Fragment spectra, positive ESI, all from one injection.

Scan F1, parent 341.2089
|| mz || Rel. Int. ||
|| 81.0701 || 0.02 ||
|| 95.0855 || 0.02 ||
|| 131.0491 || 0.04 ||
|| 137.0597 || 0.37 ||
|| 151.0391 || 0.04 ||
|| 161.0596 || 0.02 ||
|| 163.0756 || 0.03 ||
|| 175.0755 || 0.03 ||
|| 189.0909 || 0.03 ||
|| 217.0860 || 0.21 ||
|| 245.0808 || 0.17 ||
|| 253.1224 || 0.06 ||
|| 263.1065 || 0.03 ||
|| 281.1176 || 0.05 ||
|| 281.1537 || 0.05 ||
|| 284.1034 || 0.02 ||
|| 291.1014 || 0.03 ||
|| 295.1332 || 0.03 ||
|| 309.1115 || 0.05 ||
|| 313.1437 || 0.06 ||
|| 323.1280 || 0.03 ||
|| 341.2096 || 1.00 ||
Ion formula probably C20H30NaO3+. Retention time: 5.2 min.

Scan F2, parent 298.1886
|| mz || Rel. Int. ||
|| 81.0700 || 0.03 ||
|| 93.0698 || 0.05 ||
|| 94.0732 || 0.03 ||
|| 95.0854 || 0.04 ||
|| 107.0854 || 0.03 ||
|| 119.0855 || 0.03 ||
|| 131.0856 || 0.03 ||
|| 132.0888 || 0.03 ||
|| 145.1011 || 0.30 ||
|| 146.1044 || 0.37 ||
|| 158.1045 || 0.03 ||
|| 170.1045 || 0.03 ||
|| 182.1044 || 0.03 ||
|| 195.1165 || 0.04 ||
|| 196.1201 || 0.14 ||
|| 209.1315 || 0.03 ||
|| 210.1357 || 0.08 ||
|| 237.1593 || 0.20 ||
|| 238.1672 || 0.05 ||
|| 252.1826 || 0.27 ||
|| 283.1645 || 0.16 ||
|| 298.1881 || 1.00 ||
Ion formula probably C20H25O2+. The selected precursor is its M+1 isotope peak. Retention time: 5.3 min.

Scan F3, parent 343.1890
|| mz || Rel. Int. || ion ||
|| 107.0854 || 0.04 || C8H11+ ||
|| 137.0597 || 0.25 || C8H9O2+ ||
|| 147.0803 || 0.05 || C10H11O+ ||
|| 161.0595 || 0.07 || C10H9O2+ ||
|| 175.0754 || 0.14 || C11H11O2+ ||
|| 187.1117 || 0.03 || C13H15O+ ||
|| 201.0909 || 0.43 || C13H13O2+ ||
|| 203.1066 || 0.05 || C13H15O2+ ||
|| 213.0912 || 0.05 ||  ||
|| 213.1272 || 0.03 || C15H17O+ ||
|| 225.1268 || 0.04 || C16H17O+ ||
|| 227.1066 || 0.11 ||  ||
|| 241.1220 || 0.06 || C16H17O2+ ||
|| 241.1585 || 0.07 || C17H21O+ ||
|| 255.1740 || 0.04 || C18H23O+ (CH5NaO3 lost) ||
|| 265.1586 || 0.08 || C19H21O+ (H7NaO3 lost) ||
|| 283.1693 || 0.31 || C19H23O2+ (H5NaO2 lost) ||
|| 297.1485 || 0.10 ||  ||
|| 311.1645 || 0.03 ||  ||
|| 315.1592 || 0.10 ||  ||
|| 325.1794 || 0.07 ||  ||
|| 343.1887 || 1.00 || C19H28NaO4+ (precursor) ||
Ion formula probably C19H28NaO4+. Another ion of the same compound would help confirm this. (p = 0.70). Retention time: 5.3 min.

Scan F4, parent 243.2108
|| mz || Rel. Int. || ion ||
|| 81.0700 || 0.14 || C6H9+ ||
|| 95.0855 || 0.20 || C7H11+ ||
|| 105.0699 || 0.13 || C8H9+ ||
|| 107.0855 || 0.10 || C8H11+ ||
|| 109.1012 || 0.10 || C8H13+ ||
|| 119.0855 || 0.11 || C9H11+ ||
|| 131.0856 || 0.08 ||  ||
|| 133.1011 || 0.10 ||  ||
|| 135.1168 || 0.10 || C10H15+ ||
|| 145.0649 || 0.09 ||  ||
|| 145.1012 || 0.13 ||  ||
|| 147.1168 || 0.15 ||  ||
|| 149.1326 || 0.10 || C11H17+ (C7H10 lost) ||
|| 159.1168 || 0.18 ||  ||
|| 161.1324 || 0.18 || C12H17+ (C6H10 lost) ||
|| 169.0645 || 0.08 ||  ||
|| 173.1325 || 0.23 || C13H17+ (C5H10 lost) ||
|| 183.1168 || 0.10 ||  ||
|| 187.1118 || 0.10 ||  ||
|| 187.1481 || 0.19 || C14H19+ (C4H8 lost) ||
|| 197.1323 || 0.12 ||  ||
|| 243.2107 || 1.00 || C18H27+ (precursor) ||
Ion formula probably C18H27+. (p = 0.78). Retention time: 5.3 min.

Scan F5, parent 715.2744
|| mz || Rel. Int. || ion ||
|| 131.0491 || 0.15 || C9H7O+ ||
|| 137.0597 || 1.00 || C8H9O2+ ||
|| 151.0751 || 0.04 ||  ||
|| 163.0753 || 0.14 || C10H11O2+ ||
|| 175.0754 || 0.05 || C11H11O2+ ||
|| 177.0541 || 0.03 ||  ||
|| 187.0753 || 0.06 || C12H11O2+ ||
|| 189.0910 || 0.05 || C12H13O2+ ||
|| 239.0702 || 0.04 || C15H11O3+ ||
|| 241.0860 || 0.06 || C15H13O3+ ||
|| 265.0858 || 0.07 || C17H13O3+ ||
|| 271.0963 || 0.23 || C16H15O4+ ||
|| 273.1125 || 0.04 ||  ||
|| 279.1018 || 0.03 ||  ||
|| 297.1122 || 0.06 || C18H17O4+ ||
|| 313.1067 || 0.03 ||  ||
|| 321.1119 || 0.03 ||  ||
|| 339.1226 || 0.03 ||  ||
|| 457.1639 || 0.04 ||  ||
|| 475.1754 || 0.06 || C28H27O7+ ||
|| 493.1847 || 0.06 || C28H29O8+ ||
|| 561.2136 || 0.03 ||  ||
Likely formula C40H42O12 ([M+H]+, ion C40H43O12+). (p = 0.86). Retention time: 5.0 min.
Ranked candidates for C40H42O12 [M+H]+: 10% COc1cc(C2OCC3C(c4cc(OC)c(O)c(-c5cc(C6OCC7C(c8ccc(O)c(OC)c8)OCC67)cc(OC)c5O)c4)OCC23)ccc1O | 3% COc1cc(CC2COC(=O)C2Cc2cc(OC)c(O)c(-c3cc(CC4COC(=O)C4Cc4ccc(O)c(OC)c4)cc(OC)c3O)c2)ccc1O (in silico) | 87% none of these

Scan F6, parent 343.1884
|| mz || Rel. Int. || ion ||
|| 93.0312 || 0.03 || C4H6NaO+ ||
|| 94.0389 || 0.04 ||  ||
|| 109.0261 || 0.03 || C4H6NaO2+ ||
|| 137.0597 || 0.23 || C8H9O2+ ||
|| 151.0390 || 0.05 || C8H7O3+ ||
|| 175.0753 || 0.14 || C11H11O2+ ||
|| 180.0756 || 0.26 ||  ||
|| 181.0833 || 0.02 || C8H14NaO3+ ||
|| 201.0908 || 0.06 || C13H13O2+ ||
|| 240.2321 || 0.29 ||  ||
|| 245.1172 || 0.07 || C15H17O3+ (C4H11NaO lost) ||
|| 265.1583 || 0.02 || C19H21O+ (H7NaO3 lost) ||
|| 269.1531 || 0.02 || C18H21O2+ (CH7NaO2 lost) ||
|| 279.1381 || 0.03 ||  ||
|| 283.0992 || 0.02 ||  ||
|| 283.1691 || 0.05 || C19H23O2+ (H5NaO2 lost) ||
|| 297.1484 || 0.08 ||  ||
|| 315.1593 || 0.04 ||  ||
|| 325.1063 || 0.02 ||  ||
|| 325.1429 || 0.06 ||  ||
|| 325.1792 || 0.03 ||  ||
|| 343.1884 || 1.00 || C19H28NaO4+ (precursor) ||
Likely formula C19H28O4 ([M+Na]+, ion C19H28NaO4+). Another ion of the same compound would help confirm this. (p = 0.77). Retention time: 4.9 min.

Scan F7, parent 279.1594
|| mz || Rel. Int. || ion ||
|| 57.0704 || 0.62 || C4H9+ ||
|| 67.0546 || 0.42 || C5H7+ ||
|| 69.0702 || 0.23 || C5H9+ ||
|| 81.0700 || 0.70 || C6H9+ ||
|| 85.0649 || 0.37 || C5H9O+ ||
|| 93.0699 || 0.22 || C7H9+ ||
|| 95.0855 || 0.77 || C7H11+ ||
|| 105.0699 || 0.19 || C8H9+ ||
|| 107.0855 || 0.23 || C8H11+ ||
|| 109.1012 || 0.37 || C8H13+ ||
|| 119.0855 || 0.16 || C9H11+ ||
|| 121.1012 || 0.27 ||  ||
|| 123.1167 || 0.16 || C9H15+ ||
|| 125.0962 || 0.18 || C8H13O+ ||
|| 133.0648 || 0.25 || C9H9O+ ||
|| 159.1169 || 0.51 ||  ||
|| 161.0598 || 0.26 || C10H9O2+ ||
|| 173.1325 || 0.57 || C13H17+ ||
|| 193.0858 || 0.53 || C11H13O3+ (C5H10O lost) ||
|| 201.1273 || 0.73 || C14H17O+ (C2H6O3 lost) ||
|| 219.1380 || 0.76 || C14H19O2+ (C2H4O2 lost) ||
|| 279.1583 || 1.00 || C16H23O4+ (precursor) ||
Ion formula probably C16H23O4+. A better scan would help confirm this. (p = 0.87). Retention time: 4.9 min.

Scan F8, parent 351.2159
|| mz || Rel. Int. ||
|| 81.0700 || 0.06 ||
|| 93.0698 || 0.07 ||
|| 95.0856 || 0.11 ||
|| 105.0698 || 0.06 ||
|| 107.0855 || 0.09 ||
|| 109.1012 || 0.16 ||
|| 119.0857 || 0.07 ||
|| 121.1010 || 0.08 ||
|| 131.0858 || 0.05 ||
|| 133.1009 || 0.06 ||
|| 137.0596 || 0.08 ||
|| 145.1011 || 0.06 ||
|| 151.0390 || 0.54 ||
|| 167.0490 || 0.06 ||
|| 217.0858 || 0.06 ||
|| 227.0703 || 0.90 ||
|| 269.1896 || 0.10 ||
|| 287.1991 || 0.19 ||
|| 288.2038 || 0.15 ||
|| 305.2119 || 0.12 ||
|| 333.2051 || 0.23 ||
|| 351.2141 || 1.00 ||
Losses from the precursor: H2O to 333.2051, CH2O2 + H2O to 287.1991. By mass alone: 137.0596 C8H9O2+, 119.0857 C9H11+, 109.1012 C8H13+, 107.0855 C8H11+, 105.0698 C8H9+, 95.0856 C7H11+, 93.0698 C7H9+, 81.0700 C6H9+. Formula: undetermined. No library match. Retention time: 4.9 min.

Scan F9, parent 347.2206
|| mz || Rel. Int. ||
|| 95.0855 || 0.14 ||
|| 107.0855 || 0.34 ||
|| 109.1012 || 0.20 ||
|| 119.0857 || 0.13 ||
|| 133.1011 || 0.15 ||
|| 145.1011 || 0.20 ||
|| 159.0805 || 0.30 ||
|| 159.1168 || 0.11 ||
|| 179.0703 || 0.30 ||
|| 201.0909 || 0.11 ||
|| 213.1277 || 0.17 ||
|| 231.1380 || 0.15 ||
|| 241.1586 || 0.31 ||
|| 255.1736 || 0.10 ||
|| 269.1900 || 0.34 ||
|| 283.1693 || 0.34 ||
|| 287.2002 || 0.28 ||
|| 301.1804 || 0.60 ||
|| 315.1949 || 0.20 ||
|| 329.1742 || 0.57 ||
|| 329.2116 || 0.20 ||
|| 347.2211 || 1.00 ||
Losses from the precursor: CH4O to 315.1949, C2H4O2 to 287.2002. By mass alone: 119.0857 C9H11+, 109.1012 C8H13+, 107.0855 C8H11+, 95.0855 C7H11+. Formula: undetermined. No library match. Retention time: 5.0 min.

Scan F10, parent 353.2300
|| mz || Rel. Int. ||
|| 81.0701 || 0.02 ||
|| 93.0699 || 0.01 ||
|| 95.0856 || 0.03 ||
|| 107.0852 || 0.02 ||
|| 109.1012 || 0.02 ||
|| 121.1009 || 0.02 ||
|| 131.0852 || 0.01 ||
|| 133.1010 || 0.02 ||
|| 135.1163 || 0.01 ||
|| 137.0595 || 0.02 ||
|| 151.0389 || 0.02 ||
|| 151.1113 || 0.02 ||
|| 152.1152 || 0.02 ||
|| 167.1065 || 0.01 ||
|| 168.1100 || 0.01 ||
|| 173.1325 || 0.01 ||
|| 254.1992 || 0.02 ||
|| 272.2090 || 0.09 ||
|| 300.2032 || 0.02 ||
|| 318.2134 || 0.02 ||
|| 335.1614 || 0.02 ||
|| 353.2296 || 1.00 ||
Ion formula probably C18H34NaO5+. A better scan would help confirm this. Retention time: 5.1 min.

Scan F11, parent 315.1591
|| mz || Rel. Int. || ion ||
|| 107.0855 || 0.28 || C8H11+ ||
|| 147.0440 || 0.16 || C9H7O2+ ||
|| 147.0804 || 0.26 || C10H11O+ ||
|| 159.1168 || 0.20 ||  ||
|| 163.0754 || 0.26 || C10H11O2+ ||
|| 171.1167 || 0.16 || C13H15+ ||
|| 185.1326 || 0.13 || C14H17+ ||
|| 187.1118 || 0.16 || C13H15O+ ||
|| 195.1169 || 0.15 || C15H15+ ||
|| 209.1326 || 0.12 || C16H17+ ||
|| 211.1480 || 0.14 || C16H19+ ||
|| 213.1275 || 0.40 || C15H17O+ ||
|| 213.1626 || 0.12 ||  ||
|| 241.1951 || 0.22 ||  ||
|| 251.1794 || 0.42 ||  ||
|| 257.1537 || 0.14 || C17H21O2+ (C2H2O2 lost) ||
|| 259.1691 || 0.14 || C17H23O2+ (C2O2 lost) ||
|| 269.1540 || 0.24 || C18H21O2+ (CH2O2 lost) ||
|| 269.1897 || 1.00 ||  ||
|| 287.2003 || 0.19 ||  ||
|| 297.1846 || 0.27 ||  ||
|| 315.1601 || 0.14 || C19H23O4+ (precursor) ||
Composition C19H23O4+; not identified further. A better scan would help confirm this. (p = 0.95). Retention time: 5.0 min.

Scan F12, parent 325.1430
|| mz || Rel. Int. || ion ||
|| 81.0700 || 0.05 || C6H9+ ||
|| 95.0855 || 0.07 || C7H11+ ||
|| 109.1012 || 0.06 || C8H13+ ||
|| 121.1012 || 0.10 ||  ||
|| 131.0855 || 0.07 ||  ||
|| 135.1167 || 0.05 || C10H15+ ||
|| 137.0597 || 0.12 || C8H9O2+ ||
|| 145.1012 || 0.06 ||  ||
|| 147.1168 || 0.07 ||  ||
|| 151.0754 || 0.05 || C9H11O2+ ||
|| 159.1168 || 0.16 ||  ||
|| 197.0962 || 0.06 || C14H13O+ ||
|| 243.2108 || 0.11 ||  ||
|| 251.1434 || 0.11 || C18H19O+ (C2H2O3 lost) ||
|| 261.2213 || 0.51 ||  ||
|| 264.1145 || 0.10 ||  ||
|| 279.1380 || 0.81 || C19H19O2+ (CH2O2 lost) ||
|| 279.2317 || 0.19 ||  ||
|| 281.1534 || 0.14 || C19H21O2+ (CO2 lost) ||
|| 297.1484 || 1.00 || C19H21O3+ (CO lost) ||
|| 307.2253 || 0.06 ||  ||
|| 325.1417 || 0.93 || C20H21O4+ (precursor) ||
Ion formula probably C20H21O4+. (p = 0.90). Retention time: 4.8 min.

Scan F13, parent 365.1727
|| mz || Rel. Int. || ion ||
|| 81.0700 || 0.03 || C6H9+ ||
|| 85.0647 || 0.05 || C5H9O+ ||
|| 93.0699 || 0.03 || C7H9+ ||
|| 105.0699 || 0.03 || C8H9+ ||
|| 107.0855 || 0.05 || C8H11+ ||
|| 109.1012 || 0.04 || C8H13+ ||
|| 119.0854 || 0.03 || C9H11+ ||
|| 121.1010 || 0.05 ||  ||
|| 137.0596 || 0.09 || C8H9O2+ ||
|| 151.0390 || 0.28 || C8H7O3+ ||
|| 181.0648 || 0.03 || C13H9O+ ||
|| 187.0753 || 0.06 || C12H11O2+ ||
|| 209.0595 || 0.08 || C14H9O2+ ||
|| 241.0859 || 0.28 || C15H13O3+ ||
|| 269.1905 || 0.04 || C19H25O+ (C2HNaO3 lost) ||
|| 287.1993 || 0.04 ||  ||
|| 301.1805 || 0.09 || C19H25O3+ (C2HNaO lost) ||
|| 333.1118 || 0.06 ||  ||
|| 347.1263 || 0.03 ||  ||
|| 347.1846 || 0.03 ||  ||
|| 347.2226 || 0.03 ||  ||
|| 365.1734 || 1.00 || C21H26NaO4+ (precursor) ||
Ion formula probably C21H26NaO4+. Another ion of the same compound would help confirm this. (p = 0.67). Retention time: 5.1 min.

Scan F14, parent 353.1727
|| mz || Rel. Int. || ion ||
|| 81.0701 || 0.03 || C6H9+ ||
|| 93.0697 || 0.02 || C7H9+ ||
|| 95.0856 || 0.03 || C7H11+ ||
|| 107.0853 || 0.02 || C8H11+ ||
|| 109.1011 || 0.03 || C8H13+ ||
|| 119.0854 || 0.02 || C9H11+ ||
|| 121.1011 || 0.03 ||  ||
|| 133.1013 || 0.02 ||  ||
|| 135.1166 || 0.03 || C10H15+ ||
|| 137.0596 || 0.04 || C8H9O2+ ||
|| 145.1011 || 0.02 ||  ||
|| 149.1324 || 0.02 || C11H17+ ||
|| 151.0389 || 0.03 || C8H7O3+ ||
|| 173.1326 || 0.02 || C13H17+ ||
|| 195.1164 || 0.02 || C15H15+ ||
|| 236.1561 || 0.03 || C18H20+• ||
|| 251.1793 || 0.07 || C19H23+ ||
|| 307.2081 || 0.12 ||  ||
|| 318.1791 || 0.03 ||  ||
|| 335.1620 || 0.02 || C20H24NaO3+ (H2O lost) ||
|| 335.2239 || 0.02 ||  ||
|| 353.1730 || 1.00 || C20H26NaO4+ (precursor) ||
Ion formula probably C20H26NaO4+. Another ion of the same compound would help confirm this. (p = 0.85). Retention time: 5.0 min.

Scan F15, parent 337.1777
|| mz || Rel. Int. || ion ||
|| 81.0700 || 0.01 || C6H9+ ||
|| 85.0645 || 0.01 || C5H9O+ ||
|| 93.0699 || 0.01 || C7H9+ ||
|| 95.0854 || 0.02 || C7H11+ ||
|| 105.0693 || 0.01 || C8H9+ ||
|| 107.0854 || 0.01 || C8H11+ ||
|| 109.1013 || 0.02 || C8H13+ ||
|| 121.1012 || 0.01 ||  ||
|| 123.1160 || 0.01 || C9H15+ ||
|| 133.1004 || 0.01 ||  ||
|| 135.1161 || 0.01 || C10H15+ ||
|| 137.0590 || 0.01 || C8H9O2+ ||
|| 145.1006 || 0.01 ||  ||
|| 147.1159 || 0.01 ||  ||
|| 159.1160 || 0.01 ||  ||
|| 173.1317 || 0.01 || C13H17+ ||
|| 273.1833 || 0.01 ||  ||
|| 273.2201 || 0.01 ||  ||
|| 309.1375 || 0.03 ||  ||
|| 319.2233 || 0.01 ||  ||
|| 327.1476 || 0.03 ||  ||
|| 337.1754 || 1.00 || C20H26NaO3+ (precursor) ||
Likely formula C20H26O3 ([M+Na]+, ion C20H26NaO3+). A better scan would help confirm this. (p = 0.85). Retention time: 5.4 min.
Ranked candidates for C20H26O3 [M+Na]+: 43% 4-Oxoretinoic acid, CC(C=CC1=C(C)C(=O)CCC1(C)C)=CC=CC(C)=CC(=O)O | 3% Momilactone A, C=CC1(C)CCC2C(=CC3OC(=O)C4(C)C(=O)CCC2(C)C34)C1 | 54% none of these

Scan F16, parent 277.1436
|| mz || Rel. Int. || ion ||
|| 67.0546 || 0.15 || C5H7+ ||
|| 69.0702 || 0.12 || C5H9+ ||
|| 79.0544 || 0.13 || C6H7+ ||
|| 81.0700 || 0.23 || C6H9+ ||
|| 93.0699 || 0.30 || C7H9+ ||
|| 95.0855 || 0.24 || C7H11+ ||
|| 105.0699 || 0.15 || C8H9+ ||
|| 107.0855 || 0.26 || C8H11+ ||
|| 109.1012 || 0.16 || C8H13+ ||
|| 119.0856 || 0.13 || C9H11+ ||
|| 121.1011 || 0.26 ||  ||
|| 123.0805 || 0.11 || C8H11O+ ||
|| 133.1011 || 0.14 ||  ||
|| 135.1168 || 0.27 || C10H15+ ||
|| 147.1169 || 0.12 ||  ||
|| 149.1324 || 0.21 || C11H17+ ||
|| 161.0597 || 0.99 || C10H9O2+ ||
|| 171.1167 || 0.11 || C13H15+ ||
|| 217.1225 || 0.43 || C14H17O2+ (C2H4O2 lost) ||
|| 231.1744 || 0.11 ||  ||
|| 259.2057 || 0.14 ||  ||
|| 277.1437 || 1.00 || C16H21O4+ (precursor) ||
Ion formula probably C16H21O4+. (p = 0.71). Retention time: 5.0 min.

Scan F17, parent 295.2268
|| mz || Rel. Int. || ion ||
|| 57.0704 || 0.44 || C4H9+ ||
|| 67.0546 || 0.47 || C5H7+ ||
|| 69.0702 || 0.45 || C5H9+ ||
|| 79.0544 || 0.44 || C6H7+ ||
|| 81.0701 || 0.76 || C6H9+ ||
|| 83.0856 || 0.43 || C6H11+ ||
|| 85.0649 || 0.42 || C5H9O+ ||
|| 93.0699 || 0.60 || C7H9+ ||
|| 95.0855 || 0.68 || C7H11+ ||
|| 105.0700 || 0.39 || C8H9+ ||
|| 107.0855 || 0.48 || C8H11+ ||
|| 115.0389 || 0.47 || C5H7O3+ ||
|| 121.1012 || 0.75 ||  ||
|| 123.0804 || 0.60 || C8H11O+ ||
|| 181.1212 || 0.43 ||  ||
|| 217.1223 || 0.56 ||  ||
|| 249.1632 || 0.41 ||  ||
|| 253.1223 || 1.00 ||  ||
|| 267.1364 || 0.50 ||  ||
|| 267.1724 || 0.45 ||  ||
|| 277.2159 || 0.84 || C18H29O2+ (H2O lost) ||
|| 295.2249 || 0.79 || C18H31O3+ (precursor) ||
Composition C18H31O3+; not identified further. (p = 1.00). Retention time: 5.0 min.

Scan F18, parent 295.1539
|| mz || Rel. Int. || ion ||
|| 67.0545 || 0.18 || C5H7+ ||
|| 69.0702 || 0.17 || C5H9+ ||
|| 81.0700 || 0.30 || C6H9+ ||
|| 93.0699 || 0.33 || C7H9+ ||
|| 95.0855 || 0.29 || C7H11+ ||
|| 105.0699 || 0.43 || C8H9+ ||
|| 107.0855 || 0.18 || C8H11+ ||
|| 109.1011 || 0.18 || C8H13+ ||
|| 121.1012 || 0.25 ||  ||
|| 133.1012 || 0.18 ||  ||
|| 151.1116 || 0.18 || C10H15O+ ||
|| 197.1323 || 0.20 || C15H17+ (CH6O5 lost) ||
|| 207.1167 || 1.00 ||  ||
|| 213.0911 || 0.17 || C14H13O2+ (C2H10O3 lost) ||
|| 225.1272 || 0.62 ||  ||
|| 235.1117 || 0.20 ||  ||
|| 249.1637 || 0.61 ||  ||
|| 253.1222 || 0.28 ||  ||
|| 263.1273 || 0.17 || C15H19O4+ (CH4O lost) ||
|| 267.1378 || 0.77 ||  ||
|| 267.1738 || 0.33 ||  ||
|| 277.2163 || 0.30 ||  ||
Ion formula probably C16H23O5+. (p = 0.83). Retention time: 5.3 min.

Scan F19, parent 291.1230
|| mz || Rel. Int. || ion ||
|| 81.0700 || 0.47 || C6H9+ ||
|| 93.0699 || 0.26 || C7H9+ ||
|| 95.0855 || 0.47 || C7H11+ ||
|| 105.0699 || 0.23 || C8H9+ ||
|| 107.0855 || 0.35 || C8H11+ ||
|| 109.1011 || 0.30 || C8H13+ ||
|| 119.0855 || 0.30 || C9H11+ ||
|| 121.1012 || 0.39 ||  ||
|| 123.0804 || 0.25 || C8H11O+ ||
|| 133.1011 || 0.27 ||  ||
|| 135.1167 || 0.36 || C10H15+ ||
|| 145.1011 || 0.22 ||  ||
|| 147.1168 || 0.31 ||  ||
|| 149.1325 || 0.33 ||  ||
|| 161.1326 || 0.26 || C12H17+ ||
|| 175.0390 || 0.34 || C10H7O3+ ||
|| 241.0860 || 0.28 || C15H13O3+ (CH6O2 lost) ||
|| 245.1898 || 0.29 ||  ||
|| 259.0965 || 1.00 || C15H15O4+ (CH4O lost) ||
|| 273.1846 || 0.33 ||  ||
|| 273.2208 || 0.26 ||  ||
|| 291.1226 || 0.60 || C16H19O5+ (precursor) ||
Ion formula probably C16H19O5+. (p = 0.81). Retention time: 4.9 min.

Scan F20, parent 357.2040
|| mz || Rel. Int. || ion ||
|| 109.1014 || 0.02 || C8H13+ ||
|| 131.0490 || 0.02 || C9H7O+ ||
|| 137.0597 || 0.19 || C8H9O2+ ||
|| 151.0390 || 0.11 || C8H7O3+ ||
|| 163.0757 || 0.02 || C10H11O2+ ||
|| 173.0592 || 0.02 || C11H9O2+ ||
|| 175.0753 || 0.03 || C11H11O2+ ||
|| 189.0913 || 0.02 || C12H13O2+ ||
|| 191.0702 || 0.06 || C11H11O3+ ||
|| 201.0545 || 0.04 ||  ||
|| 203.0691 || 0.02 ||  ||
|| 205.0856 || 0.02 || C12H13O3+ ||
|| 215.0697 || 0.02 ||  ||
|| 217.0864 || 0.02 || C13H13O3+ ||
|| 233.0805 || 0.05 ||  ||
|| 297.1122 || 0.06 ||  ||
|| 297.1485 || 0.03 ||  ||
|| 311.1277 || 0.02 ||  ||
|| 339.1248 || 0.03 ||  ||
|| 339.1581 || 0.02 ||  ||
|| 339.1933 || 0.04 || C20H28NaO3+ (H2O lost) ||
|| 357.2040 || 1.00 || C20H30NaO4+ (precursor) ||
Ion formula probably C20H30NaO4+. (p = 0.66). Retention time: 4.9 min.

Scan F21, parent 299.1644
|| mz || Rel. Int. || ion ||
|| 81.0700 || 0.27 || C6H9+ ||
|| 93.0698 || 0.32 || C7H9+ ||
|| 95.0855 || 0.23 || C7H11+ ||
|| 105.0698 || 0.26 || C8H9+ ||
|| 107.0854 || 0.32 || C8H11+ ||
|| 109.1011 || 0.22 || C8H13+ ||
|| 119.0855 || 0.17 || C9H11+ ||
|| 145.1011 || 0.38 ||  ||
|| 147.1166 || 0.14 ||  ||
|| 155.0854 || 0.14 || C12H11+ ||
|| 157.1011 || 0.15 || C12H13+ ||
|| 159.1167 || 0.47 ||  ||
|| 171.1167 || 0.20 || C13H15+ ||
|| 183.1167 || 0.14 || C14H15+ ||
|| 197.1323 || 0.40 || C15H17+ ||
|| 205.1221 || 0.27 || C13H17O2+ (C6H6O lost) ||
|| 211.1479 || 0.30 || C16H19+ (C3H4O3 lost) ||
|| 225.1635 || 0.21 || C17H21+ (C2H2O3 lost) ||
|| 243.1379 || 0.15 || C16H19O2+ (C3H4O lost) ||
|| 253.1949 || 1.00 ||  ||
|| 281.1898 || 0.14 ||  ||
|| 299.1639 || 0.37 || C19H23O3+ (precursor) ||
Composition C19H23O3+; not identified further. (p = 0.99). Retention time: 5.2 min.

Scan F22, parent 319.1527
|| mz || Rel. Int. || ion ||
|| 81.0701 || 0.05 || C6H9+ ||
|| 95.0855 || 0.08 || C7H11+ ||
|| 105.0699 || 0.04 || C8H9+ ||
|| 107.0856 || 0.08 || C8H11+ ||
|| 109.1012 || 0.06 || C8H13+ ||
|| 121.1012 || 0.05 ||  ||
|| 133.1012 || 0.05 ||  ||
|| 145.1014 || 0.05 ||  ||
|| 147.1169 || 0.05 ||  ||
|| 149.0961 || 0.04 || C10H13O+ ||
|| 159.1170 || 0.05 ||  ||
|| 191.0702 || 0.72 || C11H11O3+ ||
|| 203.0702 || 0.23 || C12H11O3+ ||
|| 217.0862 || 0.04 || C13H13O3+ ||
|| 255.1750 || 0.05 ||  ||
|| 271.2057 || 0.05 ||  ||
|| 273.1491 || 0.07 || C17H21O3+ (CH2O2 lost) ||
|| 273.1850 || 0.12 ||  ||
|| 273.2204 || 0.05 ||  ||
|| 301.1797 || 0.10 ||  ||
|| 301.2160 || 0.08 ||  ||
|| 319.1530 || 1.00 || C18H23O5+ (precursor) ||
Likely formula C18H22O5 ([M+H]+, ion C18H23O5+). (p = 0.77). Retention time: 4.9 min.

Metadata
Source given for the study: environmental samples
Acquired on: Q Exactive
Preparation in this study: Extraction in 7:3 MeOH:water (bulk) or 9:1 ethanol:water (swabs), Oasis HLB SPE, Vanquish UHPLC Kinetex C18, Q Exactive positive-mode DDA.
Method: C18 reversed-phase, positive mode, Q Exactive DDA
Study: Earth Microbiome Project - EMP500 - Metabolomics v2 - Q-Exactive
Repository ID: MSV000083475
